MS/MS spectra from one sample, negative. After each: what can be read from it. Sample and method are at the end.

{"spectrum": 1, "parent_mz": 579.3916, "peakList": [[579.3939, 100, "precursor"], [283.2646, 87, "C18H35O2-"], [225.1134, 58, "C12H17O4-"], [279.2329, 54, "C18H31O2-"], [207.1030, 38, "C12H15O3-"], [181.1236, 29, "C11H17O2-"], [78.9590, 20], [243.1247, 20, "C12H19O5-"], [99.0086, 18, "C4H3O3-"], [125.0973, 15, "C8H13O-"], [163.1131, 14, "C11H15O-"], [255.2343, 13], [199.1351, 9, "C11H19O3-"], [152.9965, 9], [299.1512, 7, "C15H23O6-"], [317.1603, 5, "C15H25O7-"], [59.0138, 4, "C2H3O2-"], [253.0930, 3], [187.0984, 3], [71.0504, 2], [301.2447, 2], [67.0147, 2], [71.0141, 2]]}
ID: Ion formula probably C33H55O8-. Collision energy 27.5.

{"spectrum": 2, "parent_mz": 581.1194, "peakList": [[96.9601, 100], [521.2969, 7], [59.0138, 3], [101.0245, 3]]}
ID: Ranked ion formulas (unconfirmed): C23H25N4O12S- (87% of fragment height). Collision energy 27.5.

{"spectrum": 3, "parent_mz": 580.3630, "peakList": [[281.2488, 100, "C18H33O2-"], [506.3254, 62, "C25H49NO7P- (C3H6O2 lost)"], [61.9883, 10], [59.0138, 9, "C2H3O2-"], [224.0699, 8, "C7H15NO5P-"], [78.9590, 6, "O3P-"], [152.9956, 2], [168.0431, 2], [506.2510, 2]]}
ID: A weak lead: LPC 18:1, C26H52NO7P, [M+CH3COO]-. Collision energy 27.5.

{"spectrum": 4, "parent_mz": 581.3185, "peakList": [[521.2973, 100, "C25H45O11- (C2H4O2 lost)"], [101.0243, 34, "C4H5O3-"], [59.0138, 25, "C2H3O2-"], [71.0138, 24, "C3H3O2-"], [113.0244, 16, "C5H5O3-"], [96.9602, 13], [85.0296, 13, "C4H5O2-"], [73.0295, 11, "C3H5O2-"], [375.2389, 10, "C19H35O7-"], [161.0454, 8, "C6H9O5-"], [83.0139, 7, "C4H3O2-"], [99.0086, 6, "C4H3O3-"], [89.0246, 5, "C3H5O3-"], [159.0297, 3], [581.3212, 3, "precursor"]]}
ID: Ion formula probably C27H49O13-. Collision energy 27.5.

{"spectrum": 5, "parent_mz": 580.3627, "peakList": [[281.2488, 100, "C18H33O2-"], [506.3256, 48, "C25H49NO7P- (C3H6O2 lost)"], [59.0138, 8, "C2H3O2-"], [78.9591, 4], [242.0803, 2], [152.9957, 2]]}
ID: A weak lead: LPC 18:1, C26H52NO7P, [M+CH3COO]-. Collision energy 27.5.

{"spectrum": 6, "parent_mz": 580.3627, "peakList": [[281.2487, 100, "C18H33O2-"], [506.3257, 49, "C25H49NO7P- (C3H6O2 lost)"], [59.0137, 7, "C2H3O2-"], [152.9961, 5, "C3H6O5P-"], [78.9590, 4], [580.3677, 3, "precursor"], [61.9882, 2]]}
ID: A weak lead: LPC 18:1, C26H52NO7P, [M+CH3COO]-. Collision energy 27.5.

{"spectrum": 7, "parent_mz": 581.2250, "peakList": [[389.1613, 100, "C21H25O7-"], [208.0741, 43, "C11H12O4-•"], [419.1718, 30, "C22H27O8-"], [205.0871, 30, "C12H13O3-"], [190.0637, 26, "C11H10O3-•"], [491.1937, 24, "C25H31O10- (C3H6O3 lost)"], [222.0896, 22, "C12H14O4-•"], [503.1928, 14, "C26H31O10- (C2H6O3 lost)"], [96.9600, 12], [521.2034, 9, "C26H33O11- (C2H4O2 lost)"], [191.0714, 8, "C11H11O3-"], [476.1698, 8], [207.0666, 7, "C11H11O4-"], [193.0512, 7, "C10H9O4-"], [189.0559, 7, "C11H9O3-"], [59.0138, 6, "C2H3O2-"], [521.2943, 6], [71.0138, 5, "C3H3O2-"], [101.0245, 5, "C4H5O3-"], [194.0580, 3], [329.1401, 3], [374.1372, 3], [151.0399, 3], [488.1698, 3], [314.1151, 3], [327.1237, 2], [180.0429, 2], [175.0394, 2]]}
ID: [M-H]- of C28H38O13; a weak lead is Tortoside B (Manglieside E), COc1cc(C2OCC(Cc3cc(OC)c(OC4OC(CO)C(O)C(O)C4O)c(OC)c3)C2CO)cc(OC)c1O or something close to it. Collision energy 27.5.

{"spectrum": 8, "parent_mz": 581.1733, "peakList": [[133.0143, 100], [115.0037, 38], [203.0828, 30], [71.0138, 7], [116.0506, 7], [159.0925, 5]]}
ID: Ranked ion formulas (unconfirmed): C24H29N4O13- (100% of fragment height). Fragments with one fitting formula: 116.0506 C8H6N-, 115.0037 C4H3O4-, 71.0138 C3H3O2-. Collision energy 27.5.

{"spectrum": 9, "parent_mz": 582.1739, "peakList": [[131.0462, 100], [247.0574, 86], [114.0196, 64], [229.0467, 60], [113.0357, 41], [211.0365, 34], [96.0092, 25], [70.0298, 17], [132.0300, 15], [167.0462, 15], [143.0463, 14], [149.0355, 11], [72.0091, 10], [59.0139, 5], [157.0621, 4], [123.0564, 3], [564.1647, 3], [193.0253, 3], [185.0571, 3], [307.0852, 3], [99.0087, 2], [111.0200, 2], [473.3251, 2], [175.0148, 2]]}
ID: Ranked ion formulas (unconfirmed): C28H28N3O11- (100% of fragment height). Fragments with one fitting formula: 143.0463 C5H7N2O3-, 114.0196 C4H4NO3-, 113.0357 C4H5N2O2-, 96.0092 C4H2NO2-, 72.0091 C2H2NO2-, 70.0298 C3H4NO-. Collision energy 27.5.

{"spectrum": 10, "parent_mz": 581.1463, "peakList": [[581.1435, 100, "precursor"], [285.0772, 92, "C16H13O5-"], [283.0618, 88, "C16H11O5-"], [282.2525, 50], [268.0379, 35, "C15H8O5-•"], [297.0776, 25, "C17H13O5-"], [281.2491, 23], [507.3272, 21], [243.0667, 20, "C14H11O4-"], [255.0659, 18, "C15H11O4-"], [283.0964, 14], [295.0612, 13, "C17H11O5-"], [191.0357, 12, "C10H7O4-"], [59.0138, 7, "C2H3O2-"], [299.0924, 7, "C17H15O5-"], [252.0435, 6], [267.0667, 6, "C16H11O4-"], [239.0343, 5], [173.0607, 5, "C11H9O2-"], [152.9954, 5], [281.0463, 5, "C16H9O5-"], [78.9592, 4], [391.0802, 4], [268.0681, 4], [281.0813, 3]]}
ID: Ion formula probably C33H25O10-. Collision energy 27.5.

{"spectrum": 11, "parent_mz": 579.3310, "peakList": [[78.9590, 100, "O3P-"], [579.3310, 65, "precursor"], [255.2331, 48, "C16H31O2-"], [152.9958, 26, "C3H6O5P-"], [187.0977, 19, "C9H15O4-"], [125.0972, 12, "C8H13O-"], [87.0085, 3]]}
ID: Probably PA 25:1;O2, C28H53O10P, as [M-H]-. Collision energy 27.5.

{"spectrum": 12, "parent_mz": 583.2190, "peakList": [[165.0558, 100, "C9H9O3-"], [150.0322, 68, "C8H6O3-•"], [195.0664, 48, "C10H11O4-"], [387.1452, 15, "C21H23O7-"], [583.2189, 11, "precursor"], [180.0433, 8], [151.0401, 7, "C8H7O3-"], [181.0507, 7, "C9H9O4-"], [149.0247, 6, "C8H5O3-"], [136.0166, 3], [535.1978, 3], [357.1360, 3], [164.0475, 2]]}
ID: Ion C31H35O11-, likely [M-H]- of C31H36O11; structure open. Collision energy 27.5.
Possible structures for C31H36O11 [M-H]- (probability): 0.13 Hedyotol C, COc1cc(C(O)C(CO)Oc2c(OC)cc(C3OCC4C(c5ccc(O)c(OC)c5)OCC34)cc2OC)ccc1O; 0.06 Ficusesquilignan A, COc1cc(C(O)C(CO)Oc2ccc(C3OCC4C(c5cc(OC)c(O)c(OC)c5)OCC34)cc2OC)ccc1O; 0.81 something else

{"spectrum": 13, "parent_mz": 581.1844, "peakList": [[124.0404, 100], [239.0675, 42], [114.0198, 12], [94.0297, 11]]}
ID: Ranked ion formulas (unconfirmed): C22H33N2O16- (100% of fragment height). Fragments with one fitting formula: 124.0404 C6H6NO2-, 114.0198 C4H4NO3-, 94.0297 C5H4NO-. Collision energy 27.5.

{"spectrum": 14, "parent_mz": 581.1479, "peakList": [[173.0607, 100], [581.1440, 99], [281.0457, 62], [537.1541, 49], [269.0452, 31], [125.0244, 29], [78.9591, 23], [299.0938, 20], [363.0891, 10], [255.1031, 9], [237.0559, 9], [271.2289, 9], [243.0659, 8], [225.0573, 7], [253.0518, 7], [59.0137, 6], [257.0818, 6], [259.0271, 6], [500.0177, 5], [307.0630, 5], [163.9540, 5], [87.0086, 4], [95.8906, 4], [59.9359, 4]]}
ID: Fragments with one fitting formula: 125.0244 C6H5O3-, 59.0137 C2H3O2-. Collision energy 27.5.

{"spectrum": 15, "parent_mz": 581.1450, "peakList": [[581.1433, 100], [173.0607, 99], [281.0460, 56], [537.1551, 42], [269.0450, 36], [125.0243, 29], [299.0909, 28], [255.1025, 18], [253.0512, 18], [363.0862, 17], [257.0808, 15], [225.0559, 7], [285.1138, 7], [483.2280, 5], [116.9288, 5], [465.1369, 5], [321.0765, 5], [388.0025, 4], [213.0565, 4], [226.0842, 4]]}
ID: Ranked ion formulas (unconfirmed): C25H29N2O12S- (91% of fragment height). Mass differences fit CO2 to 537.1551. Fragments with one fitting formula: 125.0243 C6H5O3-. Collision energy 27.5.

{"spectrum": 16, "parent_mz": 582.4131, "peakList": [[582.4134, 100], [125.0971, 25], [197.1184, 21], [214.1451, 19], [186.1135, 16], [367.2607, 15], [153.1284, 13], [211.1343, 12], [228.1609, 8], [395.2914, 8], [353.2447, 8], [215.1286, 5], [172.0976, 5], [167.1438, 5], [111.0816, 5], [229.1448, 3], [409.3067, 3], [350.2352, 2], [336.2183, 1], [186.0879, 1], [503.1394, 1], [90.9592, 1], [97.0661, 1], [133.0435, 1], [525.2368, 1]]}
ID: Ranked ion formulas (unconfirmed): C31H56N3O7- (98% of fragment height). Fragments with one fitting formula: 153.1284 C10H17O-, 125.0971 C8H13O-, 111.0816 C7H11O-. Collision energy 27.5.

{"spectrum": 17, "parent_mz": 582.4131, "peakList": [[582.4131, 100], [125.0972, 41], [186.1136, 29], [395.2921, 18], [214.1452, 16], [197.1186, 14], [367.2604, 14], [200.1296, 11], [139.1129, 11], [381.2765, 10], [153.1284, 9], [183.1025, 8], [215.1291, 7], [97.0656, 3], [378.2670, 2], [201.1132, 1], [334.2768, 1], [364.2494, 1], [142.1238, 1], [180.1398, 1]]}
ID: Ranked ion formulas (unconfirmed): C31H56N3O7- (97% of fragment height). Fragments with one fitting formula: 153.1284 C10H17O-, 139.1129 C9H15O-, 125.0972 C8H13O-. Collision energy 27.5.

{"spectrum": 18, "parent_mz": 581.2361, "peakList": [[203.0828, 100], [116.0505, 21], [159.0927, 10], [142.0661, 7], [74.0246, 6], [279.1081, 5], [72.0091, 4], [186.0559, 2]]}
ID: Ranked ion formulas (unconfirmed): C27H37N2O12- (100% of fragment height). Fragments with one fitting formula: 159.0927 C10H11N2-, 142.0661 C10H8N-, 116.0505 C8H6N-, 74.0246 C2H4NO2-. Collision energy 27.5.

{"spectrum": 19, "parent_mz": 581.2261, "peakList": [[389.1612, 100, "C21H25O7-"], [208.0743, 48, "C11H12O4-•"], [419.1715, 32, "C22H27O8-"], [205.0872, 29, "C12H13O3-"], [190.0636, 28, "C11H10O3-•"], [222.0898, 22, "C12H14O4-•"], [59.0137, 9, "C2H3O2-"], [207.0663, 7, "C11H11O4-"], [191.0714, 6, "C11H11O3-"], [193.0504, 6, "C10H9O4-"], [194.0587, 5], [151.0400, 5, "C8H7O3-"], [180.0425, 5], [189.0561, 5, "C11H9O3-"], [175.0400, 4, "C10H7O3-"], [71.0139, 4, "C3H3O2-"], [101.0245, 4], [374.1370, 4], [137.0243, 4], [89.0244, 3], [223.0973, 3], [96.9600, 2]]}
ID: [M-H]- of C28H38O13; a weak lead is Tortoside B (Manglieside E), COc1cc(C2OCC(Cc3cc(OC)c(OC4OC(CO)C(O)C(O)C4O)c(OC)c3)C2CO)cc(OC)c1O or something close to it. Collision energy 27.5.

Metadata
Species named by the depositors: Coptis chinensis
MS platform: Q Exactive
Title: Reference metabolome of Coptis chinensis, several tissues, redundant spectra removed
